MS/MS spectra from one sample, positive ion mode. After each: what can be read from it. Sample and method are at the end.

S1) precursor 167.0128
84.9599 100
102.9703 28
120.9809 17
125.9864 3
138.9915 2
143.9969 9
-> Likely inorganic or metal-containing ion. Confidence 0.80. Retention time: 4.5 min.

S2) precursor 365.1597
171.1166 35 C13H15+
213.1277 38 C15H17O+
227.1067 38 C15H15O2+
241.1233 41 C16H17O2+
255.1383 47 C17H19O2+
259.1328 42 C16H19O3+
273.1132 34 C16H17O4+
273.1476 38
283.1334 53 C18H19O3+
287.1286 40 C17H19O4+
301.1080 37 C17H17O5+
301.1439 87 C18H21O4+
319.1172 35 C17H19O6+
319.1549 56 C18H23O5+
329.1387 64 C19H21O5+
347.1124 40
347.1506 100
365.1614 100 precursor
-> Likely formula C19H24O7 ([M+H]+, ion C19H25O7+). Confidence 0.90. Retention time: 5.0 min.

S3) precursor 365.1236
171.1170 24 C13H15+
213.0912 27 C14H13O2+
215.1074 28 C14H15O2+
227.1071 30 C15H15O2+
241.1218 24 C16H17O2+
255.1017 26 C16H15O3+
255.1382 36
273.1134 35
283.1335 36
301.1078 44 C17H17O5+
301.1444 53
319.1199 34
319.1559 30
329.1020 24 C18H17O6+
329.1394 43
347.1151 45
347.1536 63
365.1233 100 precursor
-> Ion formula C18H21O8+; adduct and structure open. Possibly formed in the source. Confidence 0.98. Retention time: 4.3 min.

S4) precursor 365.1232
171.1170 27 C13H15+
173.0962 29 C12H13O+
199.1122 28 C14H15O+
201.0916 29 C13H13O2+
227.1067 30 C15H15O2+
241.1230 40 C16H17O2+
255.1383 39
259.1328 34 C16H19O3+
273.1114 34
283.1331 43
301.1076 42 C17H17O5+
301.1439 66
319.1185 38 C17H19O6+
319.1557 46
329.1393 59
347.1125 42 C18H19O7+
347.1510 78
365.1224 100 precursor
-> Best ion formula, uncertain: C18H21O8+. This scan alone may not settle the call. Confidence 0.67. Retention time: 4.7 min.

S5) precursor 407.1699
171.1167 23 C13H15+
227.1073 26 C15H15O2+
241.1230 28 C16H17O2+
255.1378 26 C17H19O2+
283.1332 31 C18H19O3+
297.1125 22 C18H17O4+
297.1492 25 C19H21O3+
315.1241 22 C18H19O5+
315.1593 30 C19H23O4+
325.1436 31 C20H21O4+
329.1395 22 C19H21O5+
343.1542 46 C20H23O5+
361.1285 21 C19H21O7+
361.1665 22
371.1495 42 C21H23O6+
389.1234 23
389.1653 51
407.1711 100 precursor
-> Likely formula C21H26O8 ([M+H]+, ion C21H27O8+). Confidence 0.74. Retention time: 5.0 min.

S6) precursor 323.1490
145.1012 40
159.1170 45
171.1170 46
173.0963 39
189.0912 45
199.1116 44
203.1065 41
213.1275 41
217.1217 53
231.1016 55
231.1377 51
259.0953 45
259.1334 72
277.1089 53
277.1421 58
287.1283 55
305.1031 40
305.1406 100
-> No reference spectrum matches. No confident formula. Mass differences fit 2 H2O to 287.1283, CH2O2 + H2O to 259.1334. Fragments with one fitting formula: 171.1170 C13H15+, 159.1170 C12H15+, 145.1012 C11H13+. Retention time: 4.7 min.

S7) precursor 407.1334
227.1069 20 C15H15O2+
241.1223 22 C16H17O2+
255.1014 19 C16H15O3+
255.1378 20 C17H19O2+
269.1175 19 C17H17O3+
283.1326 18 C18H19O3+
297.1176 24
297.1466 25
315.1238 24 C18H19O5+
325.1437 26
343.1194 35
343.1496 34
361.1265 30
361.1684 18
371.1522 22
389.1167 35
389.1692 38
407.1330 100 precursor
-> Best ion formula, uncertain: C20H23O9+. This scan alone may not settle the call. Confidence 0.81. Retention time: 4.4 min.

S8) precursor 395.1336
201.0909 31 C13H13O2+
215.1061 39 C14H15O2+
243.1013 35 C15H15O3+
257.1169 32 C16H17O3+
271.0971 37 C16H15O4+
285.1128 42 C17H17O4+
289.1077 30 C16H17O5+
303.1237 39 C17H19O5+
313.1072 41 C18H17O5+
313.1436 38
331.1182 60 C18H19O6+
331.1561 31
349.1305 44
359.1090 41
359.1512 42
377.1198 72
377.1642 41
395.1344 100 precursor
-> Likely formula C19H22O9 ([M+H]+, ion C19H23O9+). Confidence 0.88. Retention time: 4.2 min.

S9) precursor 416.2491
87.0441 3
89.0598 32 C4H9O2+
117.0547 100 C5H9O3+
133.0860 20 C6H13O3+
161.0811 11 C7H13O4+
177.1123 7 C8H17O4+
317.1389 4
335.1128 4
335.1494 4
345.1335 3
353.1236 3
363.1071 4
363.1450 4
381.1174 5
381.1557 5
399.1202 2
399.2210 6
416.2432 4
-> [M+NH4]+ of C17H34O10; a weak lead is COC(=O)COCCOCCOCCOCCOCCOCCOCCO or something close to it. Class: Carboxylic acids and derivatives. Confidence 0.52. Retention time: 4.4 min.
Structure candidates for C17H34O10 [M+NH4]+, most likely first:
0.38 COC(=O)COCCOCCOCCOCCOCCOCCOCCO
0.62 other

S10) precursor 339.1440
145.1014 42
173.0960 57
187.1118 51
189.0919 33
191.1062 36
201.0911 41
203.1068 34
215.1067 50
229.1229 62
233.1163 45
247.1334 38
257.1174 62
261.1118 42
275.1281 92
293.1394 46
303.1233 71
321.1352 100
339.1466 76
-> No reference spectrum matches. No confident formula. Mass differences fit 2 H2O to 303.1233, CH2O2 to 293.1394, CH2O2 + H2O to 275.1281. Fragments with one fitting formula: 145.1014 C11H13+. Retention time: 4.6 min.

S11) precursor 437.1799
163.0754 47 C10H11O2+
211.1121 47 C15H15O+
253.1224 48 C17H17O2+
267.1381 51 C18H19O2+
309.1498 57 C20H21O3+
313.1439 54 C19H21O4+
327.1242 46
327.1585 62 C20H23O4+
337.1436 47 C21H21O4+
341.1391 46 C20H21O5+
355.1545 89 C21H23O5+
359.1503 54 C20H23O6+
373.1277 46 C20H21O7+
373.1677 80
391.1783 50
401.1597 100 C22H25O7+
419.1315 64
419.1798 87
-> Likely formula C22H28O9 ([M+H]+, ion C22H29O9+). Confidence 0.86. Retention time: 5.0 min.

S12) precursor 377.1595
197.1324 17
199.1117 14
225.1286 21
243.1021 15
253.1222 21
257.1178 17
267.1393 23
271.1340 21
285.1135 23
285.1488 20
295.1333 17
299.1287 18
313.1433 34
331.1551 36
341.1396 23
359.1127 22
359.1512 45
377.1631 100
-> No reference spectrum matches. No confident formula. Mass differences fit 2 H2O to 341.1396, CH2O2 to 331.1551, CH2O2 + H2O to 313.1433. Retention time: 4.7 min.

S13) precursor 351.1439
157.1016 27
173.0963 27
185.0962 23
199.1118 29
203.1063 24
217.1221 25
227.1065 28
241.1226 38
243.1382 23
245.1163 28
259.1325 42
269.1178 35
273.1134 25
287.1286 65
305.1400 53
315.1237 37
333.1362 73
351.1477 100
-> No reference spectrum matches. No confident formula. Mass differences fit 2 H2O to 315.1237, CH2O2 + H2O to 287.1286. Fragments with one fitting formula: 157.1016 C12H13+. Retention time: 4.4 min.

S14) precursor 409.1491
199.1116 31 C14H15O+
239.1074 29 C16H15O2+
253.1236 28
257.1180 35 C16H17O3+
271.1329 39 C17H19O3+
285.1122 29 C17H17O4+
299.1281 37 C18H19O4+
317.1388 35 C18H21O5+
327.1281 41
327.1530 42
331.1173 28 C18H19O6+
345.1333 59 C19H21O6+
345.1709 30
363.1453 35 C19H23O7+
373.1254 47
373.1705 35
391.1344 60
409.1483 100 precursor
-> Ion formula C20H25O9+; adduct and structure open. Confidence 0.99. Retention time: 5.0 min.

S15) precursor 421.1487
95.0493 15 C6H7O+
157.1016 15 C12H13+
255.1016 15 C16H15O3+
265.1227 14 C18H17O2+
283.1329 14 C18H19O3+
311.1281 21 C19H19O4+
315.1227 16 C18H19O5+
329.1395 16 C19H21O5+
339.1225 18 C20H19O5+
339.1605 15
343.1186 16 C19H19O6+
357.1326 28 C20H21O6+
357.1733 19
375.1437 25 C20H23O7+
385.1289 17 C21H21O7+
403.1355 38
403.1913 19
421.1487 100 precursor
-> Ion formula C21H25O9+; adduct and structure open. Confidence 0.92. Retention time: 4.6 min.

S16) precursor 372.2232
87.0443 3
89.0598 31 C4H9O2+
103.0391 3
117.0547 100 C5H9O3+
133.0860 22 C6H13O3+
161.0809 11 C7H13O4+
177.1124 5 C8H17O4+
231.1011 2
245.1171 2
273.1139 3
291.1238 5
309.1345 3
319.1196 5
337.1299 8
355.1409 5
355.1984 10
372.2194 21 precursor
-> [M+NH4]+ of C15H30O9; a weak lead is COC(=O)COCCOCCOCCOCCOCCOCCO or something close to it. Class: Carboxylic acids and derivatives. Confidence 0.52. Retention time: 4.1 min.
Structure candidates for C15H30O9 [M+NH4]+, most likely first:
0.17 COC(=O)COCCOCCOCCOCCOCCOCCO
0.04 O=C(O)CCOCCOCCOCCOCCOCCOCCO
0.79 other

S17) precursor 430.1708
285.1121 26 C17H17O4+
289.1070 28 C16H17O5+
303.1231 39 C17H19O5+
317.1027 33 C17H17O6+
321.1326 26 C17H21O6+
331.1176 57 C18H19O6+
331.1543 40
335.1123 30 C17H19O7+
349.1282 81 C18H21O7+
349.1659 31
359.1095 33
359.1505 26
367.1371 44
377.1203 91
377.1657 39
395.1311 100
395.1734 28
413.1410 37
-> Likely formula C19H24O10 ([M+NH4]+, ion C19H28NO10+). This scan alone may not settle the call. Confidence 0.91. Retention time: 4.4 min.

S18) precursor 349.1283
213.1270 19 C15H17O+
215.1076 21 C14H15O2+
229.1222 18 C15H17O2+
241.0609 20
243.0763 20
243.1376 19 C16H19O2+
257.1166 22 C16H17O3+
257.1538 23
267.1388 22
285.1134 26 C17H17O4+
285.1488 40
303.1237 35 C17H19O5+
303.1602 28
313.1438 27
331.0888 100
331.1213 21
331.1569 35
349.1285 74 precursor
-> Best ion formula, uncertain: C18H21O7+. Confidence 0.79. Retention time: 4.8 min.

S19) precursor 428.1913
241.1230 26
283.1334 29 C18H19O3+
287.1279 35 C17H19O4+
301.1072 22 C17H17O5+
301.1439 41 C18H21O4+
315.1233 29 C18H19O5+
329.1385 52 C19H21O5+
333.0974 22 C17H17O7+
333.1345 32 C18H21O6+
347.1125 32 C18H19O7+
347.1494 74 C19H23O6+
357.1329 29 C20H21O6+
365.1615 37
375.1445 80 C20H23O7+
393.1155 40
393.1575 100
411.1245 22
411.1729 43
-> Likely formula C20H26O9 ([M+NH4]+, ion C20H30NO9+). Confidence 0.97. Retention time: 4.8 min.

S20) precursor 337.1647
171.1168 54 C13H15+
185.0972 46 C13H13O+
187.1116 59 C13H15O+
189.0911 50 C12H13O2+
199.1117 52 C14H15O+
203.1065 63 C13H15O2+
217.1226 64 C14H17O2+
227.1067 47 C15H15O2+
229.1225 46 C15H17O2+
231.1018 59 C14H15O3+
245.1168 71 C15H17O3+
255.1385 54 C17H19O2+
273.1125 91 C16H17O4+
273.1489 88 C17H21O3+
291.1233 81 C16H19O5+
301.1440 69 C18H21O4+
319.1178 100
319.1548 97 C18H23O5+
-> Likely formula C18H24O6 ([M+H]+, ion C18H25O6+). Confidence 0.93. Retention time: 5.0 min.

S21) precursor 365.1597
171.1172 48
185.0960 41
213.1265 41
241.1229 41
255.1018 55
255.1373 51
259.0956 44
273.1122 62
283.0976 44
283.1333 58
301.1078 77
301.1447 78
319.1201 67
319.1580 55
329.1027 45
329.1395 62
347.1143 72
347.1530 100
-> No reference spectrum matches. No confident formula. Mass differences fit 2 H2O to 329.1395, CH2O2 + H2O to 301.1447, C6H12O6 to 185.0960. Fragments with one fitting formula: 171.1172 C13H15+. Retention time: 4.2 min.

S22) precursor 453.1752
100.1123 65
123.0807 46 C8H11O+
209.1650 68
210.1489 64
241.1225 41 C16H17O2+
269.1178 45 C17H17O3+
297.1127 42
311.1275 45 C19H19O4+
315.1233 44 C18H19O5+
325.1440 43 C20H21O4+
329.1395 45 C19H21O5+
357.1335 40 C20H21O6+
371.1484 85 C21H23O6+
389.1628 75
417.1569 61
435.1696 68
435.3328 100
453.1809 42 precursor
-> Best ion formula, uncertain: C22H29O10+. Confidence 0.84. Retention time: 4.7 min.

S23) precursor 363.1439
183.1168 23 C14H15+
199.1130 20
215.1075 20 C14H15O2+
225.1277 21 C16H17O+
229.1220 19 C15H17O2+
239.1072 18 C16H15O2+
243.1374 19 C16H19O2+
253.1225 26 C17H17O2+
257.1168 25 C16H17O3+
271.1333 28 C17H19O3+
299.1285 42 C18H19O4+
299.1647 30
317.1397 42 C18H21O5+
327.1235 23 C19H19O5+
327.1606 19
345.1350 51
345.1731 27
363.1458 100 precursor
-> Likely formula C19H22O7 ([M+H]+, ion C19H23O7+). Confidence 0.87. Retention time: 4.7 min.

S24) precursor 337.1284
145.1012 39 C11H13+
157.1014 35 C12H13+
171.1169 34 C13H15+
199.1117 39 C14H15O+
203.1060 42 C13H15O2+
217.1221 46 C14H17O2+
231.1021 37 C14H15O3+
231.1376 38 C15H19O2+
245.1163 55
255.1385 36
259.1328 33 C16H19O3+
273.1128 67 C16H17O4+
273.1489 69
291.1238 67 C16H19O5+
301.1441 61
319.1183 71 C17H19O6+
319.1551 82
337.1277 100 precursor
-> Ion formula C17H21O7+; adduct and structure open. Confidence 0.98. Retention time: 5.0 min.

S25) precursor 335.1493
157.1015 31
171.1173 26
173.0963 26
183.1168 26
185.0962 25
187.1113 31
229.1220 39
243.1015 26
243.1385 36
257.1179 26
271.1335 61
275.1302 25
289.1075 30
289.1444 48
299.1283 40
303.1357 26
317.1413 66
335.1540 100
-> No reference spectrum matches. No confident formula. Mass differences fit 2 H2O to 299.1283, CH2O2 to 289.1444, C2H6O to 289.1075, CH2O2 + H2O to 271.1335. Fragments with one fitting formula: 171.1173 C13H15+, 157.1015 C12H13+. Retention time: 4.7 min.

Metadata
Source given for the study: environmental samples
Mass spectrometer: Q Exactive
Sample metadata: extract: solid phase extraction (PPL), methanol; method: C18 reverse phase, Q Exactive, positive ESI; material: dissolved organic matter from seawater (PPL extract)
Title: Lab ETNP 2017 and 2018
